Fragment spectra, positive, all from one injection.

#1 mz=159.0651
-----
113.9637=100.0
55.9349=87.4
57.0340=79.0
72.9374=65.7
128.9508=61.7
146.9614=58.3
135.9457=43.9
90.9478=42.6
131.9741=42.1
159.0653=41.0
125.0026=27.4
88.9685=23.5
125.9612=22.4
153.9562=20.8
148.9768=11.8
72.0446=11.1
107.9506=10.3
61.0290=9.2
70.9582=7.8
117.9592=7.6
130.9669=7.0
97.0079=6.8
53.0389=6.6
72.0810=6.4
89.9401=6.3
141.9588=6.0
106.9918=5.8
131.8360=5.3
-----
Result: Ion formula probably C7H11O4+. This scan alone may not settle the call. Much of the strong signal is not assigned to this ion. RT 3 s.

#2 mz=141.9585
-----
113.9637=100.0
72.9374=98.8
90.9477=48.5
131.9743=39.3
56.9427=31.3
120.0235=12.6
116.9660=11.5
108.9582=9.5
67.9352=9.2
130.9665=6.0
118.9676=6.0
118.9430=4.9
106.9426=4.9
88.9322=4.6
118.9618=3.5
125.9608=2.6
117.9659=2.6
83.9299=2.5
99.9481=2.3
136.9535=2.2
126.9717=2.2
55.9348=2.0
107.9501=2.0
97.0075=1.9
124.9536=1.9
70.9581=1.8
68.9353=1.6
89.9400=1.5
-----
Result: Likely inorganic or metal-containing ion. (p = 0.80). RT 3 s.

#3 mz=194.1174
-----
194.1175=100.0 "C11H16NO2+ (precursor)"
135.0440=65.3 "C8H7O2+"
58.0656=18.2 "C3H8N+"
107.0490=3.8 "C7H7O+"
136.0477=1.4
-----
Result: Tentatively (4-carboxyphenyl)methyl-trimethylazanium, C[N+](C)(C)Cc1ccc(C(=O)O)cc1 (C11H16NO2, [M]+). (p = 0.58). RT 3 s.
Possible structures for C11H16NO2 [M]+ (probability): (4-carboxyphenyl)methyl-trimethylazanium, C[N+](C)(C)Cc1ccc(C(=O)O)cc1 (0.58); (3-carboxyphenyl)methyl-trimethylazanium, C[N+](C)(C)Cc1cccc(C(=O)O)c1 (0.06); not listed (0.36)

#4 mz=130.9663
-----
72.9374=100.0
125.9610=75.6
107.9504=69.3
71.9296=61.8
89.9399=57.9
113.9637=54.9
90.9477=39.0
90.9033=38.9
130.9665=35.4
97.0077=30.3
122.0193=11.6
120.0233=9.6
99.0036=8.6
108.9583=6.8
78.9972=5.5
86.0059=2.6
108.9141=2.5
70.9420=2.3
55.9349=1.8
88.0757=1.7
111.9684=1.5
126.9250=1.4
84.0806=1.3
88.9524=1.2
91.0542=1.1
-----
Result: Probably not a sample metabolite as such: iron adduct ion, FeC2H5NO2+. (p = 0.97). RT 3 s.

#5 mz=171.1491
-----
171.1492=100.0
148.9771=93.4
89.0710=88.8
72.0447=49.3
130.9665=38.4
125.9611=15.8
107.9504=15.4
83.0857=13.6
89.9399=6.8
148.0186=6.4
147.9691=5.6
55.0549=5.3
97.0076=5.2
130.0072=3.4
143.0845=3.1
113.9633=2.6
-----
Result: Ion formula probably C9H19N2O+. RT 4 s.

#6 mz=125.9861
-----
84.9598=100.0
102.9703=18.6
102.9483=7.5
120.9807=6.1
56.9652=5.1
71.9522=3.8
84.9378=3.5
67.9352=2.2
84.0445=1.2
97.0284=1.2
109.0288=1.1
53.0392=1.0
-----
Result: Probably not a sample metabolite as such: calcium adduct ion, CaC3H4NO2+. (p = 0.65). RT 4 s.

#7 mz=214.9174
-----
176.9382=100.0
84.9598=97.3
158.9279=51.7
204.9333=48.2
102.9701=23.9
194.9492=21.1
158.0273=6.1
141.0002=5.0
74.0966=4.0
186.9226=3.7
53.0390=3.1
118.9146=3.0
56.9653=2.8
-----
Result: Likely inorganic or metal-containing ion. (p = 0.80). RT 5 s.

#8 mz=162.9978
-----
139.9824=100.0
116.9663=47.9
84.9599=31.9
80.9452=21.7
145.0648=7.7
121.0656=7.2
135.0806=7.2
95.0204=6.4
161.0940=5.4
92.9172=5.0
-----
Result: Likely inorganic or metal-containing ion. (p = 0.80). RT 5 s.

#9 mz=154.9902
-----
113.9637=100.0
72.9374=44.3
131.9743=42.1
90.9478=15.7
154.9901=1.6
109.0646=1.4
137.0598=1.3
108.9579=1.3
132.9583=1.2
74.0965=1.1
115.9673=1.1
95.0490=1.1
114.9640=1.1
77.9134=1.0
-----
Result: Likely inorganic or metal-containing ion. (p = 0.80). RT 6 s.

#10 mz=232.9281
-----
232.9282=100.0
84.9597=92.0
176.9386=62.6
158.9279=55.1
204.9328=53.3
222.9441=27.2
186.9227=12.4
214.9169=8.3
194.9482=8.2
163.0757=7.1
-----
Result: Likely inorganic or metal-containing ion. (p = 0.80). RT 6 s.

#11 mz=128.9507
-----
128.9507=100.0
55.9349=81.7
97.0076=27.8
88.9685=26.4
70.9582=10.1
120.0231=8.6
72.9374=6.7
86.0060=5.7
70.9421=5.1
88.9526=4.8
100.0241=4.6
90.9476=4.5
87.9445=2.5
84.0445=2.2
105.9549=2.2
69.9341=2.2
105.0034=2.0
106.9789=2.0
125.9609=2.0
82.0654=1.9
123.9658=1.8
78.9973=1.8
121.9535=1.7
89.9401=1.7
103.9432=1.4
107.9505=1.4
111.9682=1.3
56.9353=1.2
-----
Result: Likely inorganic or metal-containing ion. (p = 0.80). RT 7 s.

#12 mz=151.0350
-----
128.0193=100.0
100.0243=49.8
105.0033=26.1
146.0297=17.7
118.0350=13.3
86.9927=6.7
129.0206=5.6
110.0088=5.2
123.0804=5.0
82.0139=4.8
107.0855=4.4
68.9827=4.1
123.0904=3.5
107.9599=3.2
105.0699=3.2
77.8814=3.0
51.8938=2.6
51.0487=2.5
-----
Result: Probably not a sample metabolite as such: magnesium adduct ion, MgC5H7N2O2+. (p = 0.79). RT 13 s.

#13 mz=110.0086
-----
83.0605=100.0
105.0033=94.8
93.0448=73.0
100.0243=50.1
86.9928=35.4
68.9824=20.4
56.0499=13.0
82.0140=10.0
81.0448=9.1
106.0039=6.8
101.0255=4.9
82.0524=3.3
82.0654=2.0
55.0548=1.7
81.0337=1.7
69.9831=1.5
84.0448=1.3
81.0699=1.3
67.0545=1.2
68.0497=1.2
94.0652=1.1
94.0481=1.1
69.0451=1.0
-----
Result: Probably not a sample metabolite as such: magnesium adduct ion, MgC3H4NO2+. (p = 0.80). RT 13 s.

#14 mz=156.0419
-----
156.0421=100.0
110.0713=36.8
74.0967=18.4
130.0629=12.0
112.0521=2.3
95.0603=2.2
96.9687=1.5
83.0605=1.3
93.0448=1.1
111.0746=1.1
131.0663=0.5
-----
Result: Likely inorganic or metal-containing ion. This scan alone may not settle the call. (p = 0.78). RT 14 s.

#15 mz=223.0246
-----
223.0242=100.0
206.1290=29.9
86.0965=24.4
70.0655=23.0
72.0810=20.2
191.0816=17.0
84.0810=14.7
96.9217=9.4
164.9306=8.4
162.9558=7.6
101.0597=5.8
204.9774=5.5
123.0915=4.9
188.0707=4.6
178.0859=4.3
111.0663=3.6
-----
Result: Low-mass fragments fit 111.0663 C4H7N4+. RT 15 s.

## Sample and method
Organism: Homo sapiens
Acquired on: Q Exactive
Study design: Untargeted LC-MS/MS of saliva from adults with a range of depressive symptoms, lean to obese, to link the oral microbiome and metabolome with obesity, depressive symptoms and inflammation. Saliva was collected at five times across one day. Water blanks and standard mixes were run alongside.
Extract: 80% methanol
Material: saliva
Time: 16:00 h
Data set: SEED - Saliva Dataset
Accession: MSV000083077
